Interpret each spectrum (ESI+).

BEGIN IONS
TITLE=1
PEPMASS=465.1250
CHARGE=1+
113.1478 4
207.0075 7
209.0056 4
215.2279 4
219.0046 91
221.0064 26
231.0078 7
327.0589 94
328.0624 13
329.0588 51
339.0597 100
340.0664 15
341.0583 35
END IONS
Ranked ion formulas (unconfirmed): C20H25N4O5S2+ (94% of fragment height). Eluted at 481 s.

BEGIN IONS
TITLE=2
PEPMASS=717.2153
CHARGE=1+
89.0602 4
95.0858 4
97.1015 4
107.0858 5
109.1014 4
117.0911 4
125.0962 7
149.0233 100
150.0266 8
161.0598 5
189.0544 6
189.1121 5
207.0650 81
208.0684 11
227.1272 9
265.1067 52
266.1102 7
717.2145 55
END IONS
Fragment formulas: 265.1067 C14H17O5+, 207.0650 C11H11O4+, 149.0233 C8H5O3+. Best ion formula, uncertain: C36H38NaO14+. Likely class: Carboxylic acids and derivatives. (p = 0.66). Eluted at 297 s.
Ranked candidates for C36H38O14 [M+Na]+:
  CC(O)COC(=O)c1ccc(C(=O)OCC(C)OC(=O)c2ccc(C(=O)OCC(C)OC(=O)c3ccc(C(=O)OCC(C)O)cc3)cc2)cc1 13%
  CC(O)COC(=O)c1ccccc1C(=O)OCC(C)OC(=O)c1ccccc1C(=O)OC(C)COC(=O)c1ccccc1C(=O)OCC(C)O (in silico) 6%
  CC(O)COC(=O)c1ccccc1C(=O)OC(C)COC(=O)c1ccccc1C(=O)OCC(C)OC(=O)c1ccccc1C(=O)OCC(C)O (in silico) 3%
  something else 78%

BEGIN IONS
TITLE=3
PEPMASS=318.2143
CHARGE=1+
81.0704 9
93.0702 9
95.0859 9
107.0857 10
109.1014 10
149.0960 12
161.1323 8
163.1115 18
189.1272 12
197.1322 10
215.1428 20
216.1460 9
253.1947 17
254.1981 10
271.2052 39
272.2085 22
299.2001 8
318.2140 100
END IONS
Mass differences fit CH2O2 to 272.2085, CH2O2 + H2O to 254.1981. Best ion formula, uncertain: C20H29O3+. The selected precursor is its M+1 isotope peak. (p = 0.87). Eluted at 306 s.

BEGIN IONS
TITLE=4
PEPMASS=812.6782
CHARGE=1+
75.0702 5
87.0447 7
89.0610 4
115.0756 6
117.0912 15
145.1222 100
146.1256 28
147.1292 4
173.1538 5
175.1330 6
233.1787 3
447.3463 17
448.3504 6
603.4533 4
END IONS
Best ion formula, uncertain: C49H91NNaO6+. This ion alone may not settle the call. (p = 0.54). Eluted at 410 s.

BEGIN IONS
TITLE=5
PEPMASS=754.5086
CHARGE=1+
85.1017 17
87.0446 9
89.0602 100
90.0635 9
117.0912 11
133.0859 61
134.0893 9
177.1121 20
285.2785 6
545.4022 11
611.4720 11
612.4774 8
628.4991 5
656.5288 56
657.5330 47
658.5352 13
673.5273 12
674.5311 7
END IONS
Best ion formula, uncertain: C41H72NO11+. (p = 0.83). Eluted at 365 s.

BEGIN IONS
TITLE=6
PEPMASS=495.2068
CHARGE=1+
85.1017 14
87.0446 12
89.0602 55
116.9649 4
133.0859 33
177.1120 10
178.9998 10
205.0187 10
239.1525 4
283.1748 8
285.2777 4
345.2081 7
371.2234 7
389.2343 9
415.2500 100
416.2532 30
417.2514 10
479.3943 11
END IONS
Mass differences fit SO3 to 415.2500. Peaks explained: 415.2500 C22H39O5S+, 177.1120 C8H17O4+, 133.0859 C6H13O3+, 89.0602 C4H9O2+, 87.0446 C4H7O2+, 85.1017 C6H13+. Best ion formula, uncertain: C22H39O8S2+. (p = 0.59). Eluted at 373 s.

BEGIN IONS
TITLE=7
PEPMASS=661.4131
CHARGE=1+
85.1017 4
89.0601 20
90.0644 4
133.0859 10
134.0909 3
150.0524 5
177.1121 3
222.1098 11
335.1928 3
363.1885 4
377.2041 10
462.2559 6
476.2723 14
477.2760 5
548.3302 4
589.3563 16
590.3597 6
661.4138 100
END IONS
Likely formula C33H58N4O8 ([M+Na]+, ion C33H58N4NaO8+). Likely class: Peptidomimetics. (p = 0.78). Eluted at 338 s.
Ranked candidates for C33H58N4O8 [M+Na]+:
  Sporidesmolide-I, CC(C)CC1N=C(O)C(C(C)C)N=C(O)C(C(C)C)OC(=O)C(CC(C)C)N(C)C(=O)C(C(C)C)N=C(O)C(C(C)C)OC1=O 15%
  CC(C)CC1NC(=O)C(C(C)C)NC(=O)CC(C)COC(=O)C(CC(C)C)N(C)C(=O)C(C(C)C)NC(=O)C(C(C)C)OC1=O 14%
  something else 71%

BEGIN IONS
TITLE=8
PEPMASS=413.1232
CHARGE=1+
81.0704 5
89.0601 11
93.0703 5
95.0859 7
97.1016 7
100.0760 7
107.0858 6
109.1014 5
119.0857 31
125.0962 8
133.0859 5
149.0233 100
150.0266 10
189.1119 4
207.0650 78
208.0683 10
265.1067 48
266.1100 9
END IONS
Best ion formula, uncertain: C22H21O8+. (p = 0.58). Eluted at 300 s.

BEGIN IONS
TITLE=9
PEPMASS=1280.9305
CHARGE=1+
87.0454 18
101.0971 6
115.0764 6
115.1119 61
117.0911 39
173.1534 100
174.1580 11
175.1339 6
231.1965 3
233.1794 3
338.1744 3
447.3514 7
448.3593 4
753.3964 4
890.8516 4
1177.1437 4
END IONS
Small ions: 117.0911 C6H13O2+, 115.1119 C7H15O+. Eluted at 408 s.

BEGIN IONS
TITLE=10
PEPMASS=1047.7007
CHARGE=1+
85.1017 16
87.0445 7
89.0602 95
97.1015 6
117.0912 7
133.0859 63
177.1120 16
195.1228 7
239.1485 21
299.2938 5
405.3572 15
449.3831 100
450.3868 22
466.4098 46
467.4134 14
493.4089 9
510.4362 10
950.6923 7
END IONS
Small ions: 133.0859 C6H13O3+, 89.0602 C4H9O2+, 85.1017 C6H13+. Eluted at 378 s.

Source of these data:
Listed for the study as a whole: Homo sapiens, environmental samples
Acquired on: Orbitrap (Q-Exactive)
Study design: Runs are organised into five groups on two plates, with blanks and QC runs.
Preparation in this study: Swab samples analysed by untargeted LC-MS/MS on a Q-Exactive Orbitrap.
Material: swab
MassIVE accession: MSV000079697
